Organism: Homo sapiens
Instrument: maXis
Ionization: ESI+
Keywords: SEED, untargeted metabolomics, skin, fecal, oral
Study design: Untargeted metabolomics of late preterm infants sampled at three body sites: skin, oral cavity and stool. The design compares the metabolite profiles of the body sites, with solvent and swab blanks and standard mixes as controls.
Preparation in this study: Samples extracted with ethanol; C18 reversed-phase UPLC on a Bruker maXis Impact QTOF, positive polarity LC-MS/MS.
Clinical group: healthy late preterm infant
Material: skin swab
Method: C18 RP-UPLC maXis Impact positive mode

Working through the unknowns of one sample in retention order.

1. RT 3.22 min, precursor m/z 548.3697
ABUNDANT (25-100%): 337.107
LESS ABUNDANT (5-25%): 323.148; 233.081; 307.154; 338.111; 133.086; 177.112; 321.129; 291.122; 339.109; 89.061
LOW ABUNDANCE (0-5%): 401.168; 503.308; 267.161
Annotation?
Composition C24H54NO12+; not identified further. A better scan would help confirm this. Much of the strong signal is not assigned to this ion.

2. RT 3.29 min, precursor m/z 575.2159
ABUNDANT (25-100%): 575.217 [precursor]
LESS ABUNDANT (5-25%): 337.108; 365.139; 265.143; 261.113 [C15H17O4+]; 249.113; 572.330
LOW ABUNDANCE (0-5%): 181.052; 338.115; 495.155 [C23H27O12+ (C4H9Na lost)]; 571.327; 167.073; 366.144; 233.084
Annotation?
Likely Lyoniside, COc1cc(C2c3c(cc(OC)c(O)c3OC)CC(CO)C2COC2OCC(O)C(O)C2O)cc(OC)c1O or a close isomer (C27H36O12, [M+Na]+). A better scan would help confirm this.
Candidates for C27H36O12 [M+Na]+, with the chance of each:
  0.21 Lyoniside, COc1cc(C2c3c(cc(OC)c(O)c3OC)CC(CO)C2COC2OCC(O)C(O)C2O)cc(OC)c1O
  0.04 COc1cc(C2c3c(cc(OC)c(OC4OCC(O)C(O)C4O)c3OC)CC(CO)C2CO)cc(OC)c1O
  0.75 other

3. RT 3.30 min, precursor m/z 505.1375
ABUNDANT (25-100%): 505.137 [precursor]; 265.142
LESS ABUNDANT (5-25%): 267.160; 181.049; 249.114 [C14H17O4+]; 307.155; 319.104; 277.105; 337.105; 245.073; 293.138; 261.112; 279.120; 162.027
What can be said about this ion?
Composition C22H26NaO12+; not identified further. A better scan would help confirm this.

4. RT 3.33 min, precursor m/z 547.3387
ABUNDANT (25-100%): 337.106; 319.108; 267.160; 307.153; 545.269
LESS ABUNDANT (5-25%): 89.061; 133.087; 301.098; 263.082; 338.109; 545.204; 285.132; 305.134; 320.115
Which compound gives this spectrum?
Ion formula probably C24H51O13+. A better scan would help confirm this. Much of the strong signal is not assigned to this ion.

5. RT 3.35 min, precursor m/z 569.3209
ABUNDANT (25-100%): 569.321 [precursor]
LESS ABUNDANT (5-25%): 267.159; 323.148; 249.114 [C14H17O4+]
LOW ABUNDANCE (0-5%): 337.109 [C11H22NaO10+]; 181.051 [C9H9O4+]; 324.161; 325.162; 268.162; 322.132; 301.135; 283.132; 307.153; 283.154
What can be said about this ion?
[M+Na]+ of C24H50O13; a weak lead is dodecaethylene glycol, OCCOCCOCCOCCOCCOCCOCCOCCOCCOCCOCCOCCO or something close to it. Another ion of the same compound would help confirm this.

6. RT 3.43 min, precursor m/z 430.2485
ABUNDANT (25-100%): 216.124 [C10H18NO4+]
LESS ABUNDANT (5-25%): 159.067 [C7H11O4+]; 217.127; 123.118 [C9H15+]; 430.248 [precursor]; 115.039 [C5H7O3+]; 301.133; 242.142; 102.092 [C5H12NO+]
LOW ABUNDANCE (0-5%): 319.108; 99.045 [C5H7O2+]; 176.095; 247.088; 283.124
Best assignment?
[M+H]+ of C21H35NO8, probably COC(=O)CCC(=O)OCCN1C(C)(C)CC(OC(=O)CCC(=O)OC)CC1(C)C.
Candidates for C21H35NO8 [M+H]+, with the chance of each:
  0.77 COC(=O)CCC(=O)OCCN1C(C)(C)CC(OC(=O)CCC(=O)OC)CC1(C)C
  0.23 other

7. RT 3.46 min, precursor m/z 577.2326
ABUNDANT (25-100%): 577.231 [precursor]
LESS ABUNDANT (5-25%): 267.159; 337.107 [C18H18NaO5+]
LOW ABUNDANCE (0-5%): 365.137 [C20H22NaO5+]; 265.144; 307.155; 261.042 [C13H9O6+]; 261.112; 317.073 [C9H17O12+]; 263.128; 167.074; 445.187; 338.115; 366.143
Best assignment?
Ion formula probably C27H38NaO12+.
Candidates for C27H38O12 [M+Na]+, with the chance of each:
  0.44 Ssioriside, COc1cc(CC(CO)C(COC2OCC(O)C(O)C2O)Cc2cc(OC)c(O)c(OC)c2)cc(OC)c1O
  0.56 other

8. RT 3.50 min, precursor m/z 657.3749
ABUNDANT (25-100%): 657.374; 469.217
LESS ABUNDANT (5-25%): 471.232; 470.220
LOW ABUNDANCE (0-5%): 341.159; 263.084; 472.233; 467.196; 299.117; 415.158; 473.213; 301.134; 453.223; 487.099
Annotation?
Ion formula probably C28H58NaO15+. Another ion of the same compound would help confirm this.

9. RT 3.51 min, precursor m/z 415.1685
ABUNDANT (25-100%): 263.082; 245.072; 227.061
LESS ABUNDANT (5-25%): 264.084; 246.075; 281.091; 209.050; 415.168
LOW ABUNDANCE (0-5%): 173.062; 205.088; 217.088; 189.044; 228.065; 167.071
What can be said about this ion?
Tentative formulas, best first: C22H27N2O4S+ 0.46. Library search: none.

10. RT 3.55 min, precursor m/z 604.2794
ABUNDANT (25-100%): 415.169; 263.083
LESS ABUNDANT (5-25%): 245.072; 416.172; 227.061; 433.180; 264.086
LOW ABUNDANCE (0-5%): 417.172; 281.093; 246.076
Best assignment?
Ion C30H39N5NaO7+, likely [M+Na]+ of C30H39N5O7; structure open. Another ion of the same compound would help confirm this.

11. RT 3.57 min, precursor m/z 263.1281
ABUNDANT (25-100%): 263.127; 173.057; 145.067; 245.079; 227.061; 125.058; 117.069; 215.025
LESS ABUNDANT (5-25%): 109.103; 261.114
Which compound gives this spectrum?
Ion formula probably C15H19O4+. A better scan would help confirm this.

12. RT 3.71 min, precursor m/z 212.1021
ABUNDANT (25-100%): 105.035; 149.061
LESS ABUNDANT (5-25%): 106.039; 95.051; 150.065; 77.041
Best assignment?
[M+H]+ of C11H14O4; best candidate, uncertain: 2-(2-Hydroxyethoxy)ethyl benzoate, O=C(OCCOCCO)c1ccccc1. What was isolated is the M+1 isotope of that ion.

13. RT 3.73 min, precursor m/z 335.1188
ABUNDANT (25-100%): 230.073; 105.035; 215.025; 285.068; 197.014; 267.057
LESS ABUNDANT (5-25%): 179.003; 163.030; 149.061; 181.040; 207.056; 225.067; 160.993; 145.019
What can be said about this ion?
Precursor loses C5H8 to 267.057. Tentative formulas, best first: C15H19N4O3S+ 0.17. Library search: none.

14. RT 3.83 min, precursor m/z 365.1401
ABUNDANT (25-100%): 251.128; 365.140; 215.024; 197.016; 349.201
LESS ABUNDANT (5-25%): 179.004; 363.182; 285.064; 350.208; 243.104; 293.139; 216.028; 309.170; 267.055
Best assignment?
Ion formula probably C20H22NaO5+. A better scan would help confirm this.

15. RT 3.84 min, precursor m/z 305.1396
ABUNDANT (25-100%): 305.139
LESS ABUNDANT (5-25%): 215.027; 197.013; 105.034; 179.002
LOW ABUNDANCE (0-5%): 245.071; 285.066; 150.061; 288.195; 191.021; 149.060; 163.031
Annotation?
Ion formula probably C15H22NaO5+. A better scan would help confirm this.

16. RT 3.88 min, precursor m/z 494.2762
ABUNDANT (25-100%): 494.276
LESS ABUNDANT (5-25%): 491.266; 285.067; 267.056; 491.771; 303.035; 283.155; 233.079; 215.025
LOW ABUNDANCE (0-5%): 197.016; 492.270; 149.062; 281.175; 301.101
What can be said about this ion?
Ion formula probably C24H41NNaO8+. Another ion of the same compound would help confirm this.

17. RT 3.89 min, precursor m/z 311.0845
ABUNDANT (25-100%): 156.078; 108.046 [C6H6NO+]; 156.013 [C6H6NO2S+ (C6H9N3O2 lost)]
LESS ABUNDANT (5-25%): 92.051; 149.062; 311.084 [precursor]; 154.062 [C6H8N3O2+ (C6H7NO2S lost)]; 245.107; 155.069; 173.060; 218.024 [C6H8N3O4S+ (C6H7N lost)]; 105.036 [C4H9OS+]; 157.081; 230.083
What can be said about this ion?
Ion formula probably C12H15N4O4S+. A better scan would help confirm this.
Candidates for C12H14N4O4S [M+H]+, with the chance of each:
  0.17 Sulfadimethoxine, COc1cc(NS(=O)(=O)c2ccc(N)cc2)nc(OC)n1
  0.05 Sulfadoxine, COc1ncnc(NS(=O)(=O)c2ccc(N)cc2)c1OC
  0.78 other

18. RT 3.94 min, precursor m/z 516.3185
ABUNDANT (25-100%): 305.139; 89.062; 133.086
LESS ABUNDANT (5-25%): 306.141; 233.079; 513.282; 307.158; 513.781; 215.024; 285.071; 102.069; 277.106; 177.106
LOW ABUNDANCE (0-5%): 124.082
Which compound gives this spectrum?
Ion formula probably C26H46NO9+. A better scan would help confirm this.

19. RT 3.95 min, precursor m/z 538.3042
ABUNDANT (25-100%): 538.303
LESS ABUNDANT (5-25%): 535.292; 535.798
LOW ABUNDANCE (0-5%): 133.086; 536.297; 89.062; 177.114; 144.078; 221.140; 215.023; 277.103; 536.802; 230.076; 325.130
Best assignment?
Ion formula probably C26H45NNaO9+. Another ion of the same compound would help confirm this.

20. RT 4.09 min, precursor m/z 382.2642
ABUNDANT (25-100%): 382.264 [precursor]; 290.215 [C18H28NO2+ (C3H8O3 lost)]
LESS ABUNDANT (5-25%): 291.217; 308.225 [C18H30NO3+ (C3H6O2 lost)]; 123.043 [C7H7O2+]; 95.056; 105.035 [C7H5O+]; 380.222; 365.169; 379.215; 261.106
Annotation?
Ion C21H36NO5+, likely [M+H]+ of C21H35NO5; structure open.

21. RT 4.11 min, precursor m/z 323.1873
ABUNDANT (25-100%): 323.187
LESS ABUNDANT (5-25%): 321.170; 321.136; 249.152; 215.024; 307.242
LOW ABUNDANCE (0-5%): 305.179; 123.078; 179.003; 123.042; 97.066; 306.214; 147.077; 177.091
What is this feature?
Composition C16H28NaO5+; not identified further. A better scan would help confirm this.

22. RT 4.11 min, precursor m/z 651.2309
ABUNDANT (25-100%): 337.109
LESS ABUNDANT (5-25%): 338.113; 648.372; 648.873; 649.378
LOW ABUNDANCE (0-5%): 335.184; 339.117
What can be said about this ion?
Tentative formulas, best first: C31H39O15+ 0.17. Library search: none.

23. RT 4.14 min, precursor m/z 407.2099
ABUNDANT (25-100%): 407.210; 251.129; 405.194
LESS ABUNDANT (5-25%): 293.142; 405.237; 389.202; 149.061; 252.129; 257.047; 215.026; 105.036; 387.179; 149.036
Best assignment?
Ion formula probably C22H31O7+. A better scan would help confirm this.

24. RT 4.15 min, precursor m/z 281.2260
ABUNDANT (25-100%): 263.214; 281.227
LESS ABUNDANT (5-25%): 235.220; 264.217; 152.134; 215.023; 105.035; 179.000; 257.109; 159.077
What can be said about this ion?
Precursor loses H2O to 263.214, CH2O2 to 235.220. Tentative formulas, best first: C16H29N2O2+ 0.64. The first would be C16H28N2O2 as [M+H]+. If C16H29N2O2+: fragment formulas: 263.214 C16H27N2O+, 105.035 C7H5O+. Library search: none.

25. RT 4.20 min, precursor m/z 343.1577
ABUNDANT (25-100%): 163.077 [C10H11O2+ (C10H12O3 lost)]; 105.035 [C7H5O+]
LESS ABUNDANT (5-25%): 106.041; 109.102 [C8H13+]; 165.090 [C10H13O2+ (C10H10O3 lost)]; 149.099; 151.073; 135.080 [C9H11O+]; 109.069; 93.073; 247.089; 197.015; 123.082 [C8H11O+]; 193.100 [C15H13+ (C5H10O5 lost)]
Which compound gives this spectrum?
[M+H]+ of C20H22O5; a weak lead is Di(propylene glycol) dibenzoate, CC(COCC(C)OC(=O)c1ccccc1)OC(=O)c1ccccc1 or something close to it. A better scan would help confirm this.
Candidates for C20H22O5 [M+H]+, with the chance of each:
  0.35 Di(propylene glycol) dibenzoate, CC(COCC(C)OC(=O)c1ccccc1)OC(=O)c1ccccc1
  0.20 2-(2-benzoyloxypropoxy)propyl benzoate, CC(COC(=O)c1ccccc1)OCC(C)OC(=O)c1ccccc1
  0.11 3-(3-benzoyloxypropoxy)propyl benzoate, O=C(OCCCOCCCOC(=O)c1ccccc1)c1ccccc1
  0.03 3-(2-benzoyloxypropoxy)propyl benzoate, CC(COCCCOC(=O)c1ccccc1)OC(=O)c1ccccc1
  0.31 other

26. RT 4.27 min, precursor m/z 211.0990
ABUNDANT (25-100%): 105.035 [C7H5O+ benzoyl]; 149.062 [C9H9O2+ (C2H6O2 lost)]
LESS ABUNDANT (5-25%): 95.051 [C6H7O+ (C5H8O3 lost)]; 77.041; 106.041
LOW ABUNDANCE (0-5%): 150.066; 91.057
What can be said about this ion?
[M+H]+ of C11H14O4, probably 2-(2-Hydroxyethoxy)ethyl benzoate, O=C(OCCOCCO)c1ccccc1.
Candidates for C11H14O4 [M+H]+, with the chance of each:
  0.75 2-(2-Hydroxyethoxy)ethyl benzoate, O=C(OCCOCCO)c1ccccc1
  0.25 other

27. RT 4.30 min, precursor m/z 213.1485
ABUNDANT (25-100%): 105.035 [C7H5O+ (C5H16O2 lost)]; 149.061
LESS ABUNDANT (5-25%): 95.051 [C6H7O+ (C6H14O2 lost)]; 106.040; 77.040 [C6H5+ (C6H16O3 lost)]
LOW ABUNDANCE (0-5%): 150.066; 95.087
What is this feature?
Ion formula probably C12H21O3+. The call may need more than this one scan.

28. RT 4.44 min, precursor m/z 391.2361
ABUNDANT (25-100%): 125.098 [C8H13O+]; 245.142 [C12H21O5+ (C7H14O3 lost)]; 227.130 [C12H19O4+ (C7H16O4 lost)]; 389.197; 373.228; 157.085 [C8H13O3+]; 189.115; 111.083; 213.116; 231.124 [C11H19O5+ (C8H16O3 lost)]; 175.097 [C8H15O4+]
LESS ABUNDANT (5-25%): 107.087 [C8H11+]; 203.132; 83.087 [C6H11+]
Best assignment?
Ion formula probably C19H35O8+.

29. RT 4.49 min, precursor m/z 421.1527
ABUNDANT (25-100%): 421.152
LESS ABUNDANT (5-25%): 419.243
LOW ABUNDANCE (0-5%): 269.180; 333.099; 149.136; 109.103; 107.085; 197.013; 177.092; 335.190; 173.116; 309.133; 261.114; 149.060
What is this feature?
Ion formula probably C19H26NaO9+. A better scan would help confirm this.
